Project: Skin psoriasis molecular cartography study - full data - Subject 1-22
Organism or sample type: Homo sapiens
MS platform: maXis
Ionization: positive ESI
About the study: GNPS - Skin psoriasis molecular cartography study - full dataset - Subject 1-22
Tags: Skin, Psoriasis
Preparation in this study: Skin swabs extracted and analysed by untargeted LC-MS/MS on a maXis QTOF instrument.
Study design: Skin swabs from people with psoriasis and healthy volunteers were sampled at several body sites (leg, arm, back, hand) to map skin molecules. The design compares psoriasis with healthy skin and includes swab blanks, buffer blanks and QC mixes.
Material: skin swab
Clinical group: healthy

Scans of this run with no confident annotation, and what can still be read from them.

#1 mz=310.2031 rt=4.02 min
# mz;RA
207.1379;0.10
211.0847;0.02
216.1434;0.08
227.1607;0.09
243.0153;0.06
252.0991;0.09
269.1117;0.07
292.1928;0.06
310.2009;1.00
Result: Ion formula probably C17H28NO4+. This scan alone may not settle the call.

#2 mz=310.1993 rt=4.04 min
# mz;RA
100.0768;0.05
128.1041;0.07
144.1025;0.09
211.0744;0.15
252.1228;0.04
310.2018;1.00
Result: Ion formula probably C17H28NO4+. This scan alone may not settle the call.

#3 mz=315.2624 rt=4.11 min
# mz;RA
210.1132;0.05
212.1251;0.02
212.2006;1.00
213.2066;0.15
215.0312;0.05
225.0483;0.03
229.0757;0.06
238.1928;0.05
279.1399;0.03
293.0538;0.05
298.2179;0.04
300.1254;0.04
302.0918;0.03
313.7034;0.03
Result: Ion formula probably C17H35N2O3+. This scan alone may not settle the call.
Peak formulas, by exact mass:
  212.2006 = C13H26NO+

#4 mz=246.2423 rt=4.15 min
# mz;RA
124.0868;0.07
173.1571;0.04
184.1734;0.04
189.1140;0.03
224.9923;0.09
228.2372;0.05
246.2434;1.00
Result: The ion is C14H32NO2+. This scan alone may not settle the call.

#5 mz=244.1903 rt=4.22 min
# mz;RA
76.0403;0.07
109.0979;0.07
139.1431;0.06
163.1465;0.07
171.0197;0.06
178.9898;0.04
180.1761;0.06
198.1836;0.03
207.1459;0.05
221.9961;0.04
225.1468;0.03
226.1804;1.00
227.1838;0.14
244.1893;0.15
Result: The ion is C13H26NO3+. This scan alone may not settle the call.
Peak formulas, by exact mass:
  76.0403 = C2H6NO2+
  226.1804 = C13H24NO2+
  244.1893 = C13H26NO3+ (precursor)

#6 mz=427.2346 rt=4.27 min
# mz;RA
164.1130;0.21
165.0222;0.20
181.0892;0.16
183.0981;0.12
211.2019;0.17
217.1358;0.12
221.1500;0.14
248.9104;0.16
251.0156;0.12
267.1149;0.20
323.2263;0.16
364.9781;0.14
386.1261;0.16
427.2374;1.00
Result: Ion formula probably C26H32N2NaO2+. This ion alone may not settle the call.

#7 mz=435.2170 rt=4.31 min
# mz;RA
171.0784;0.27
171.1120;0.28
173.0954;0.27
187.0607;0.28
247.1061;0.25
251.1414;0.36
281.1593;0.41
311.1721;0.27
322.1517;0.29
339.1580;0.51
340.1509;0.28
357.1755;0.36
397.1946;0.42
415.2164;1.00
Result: The ion is C24H32FO6+. Much of the strong signal is not assigned to this ion.

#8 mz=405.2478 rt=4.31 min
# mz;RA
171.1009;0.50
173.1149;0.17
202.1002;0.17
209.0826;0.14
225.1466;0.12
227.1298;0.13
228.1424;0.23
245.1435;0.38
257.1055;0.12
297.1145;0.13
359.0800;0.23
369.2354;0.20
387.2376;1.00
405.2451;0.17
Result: Ion formula probably C21H35F2O5+. This scan alone may not settle the call.
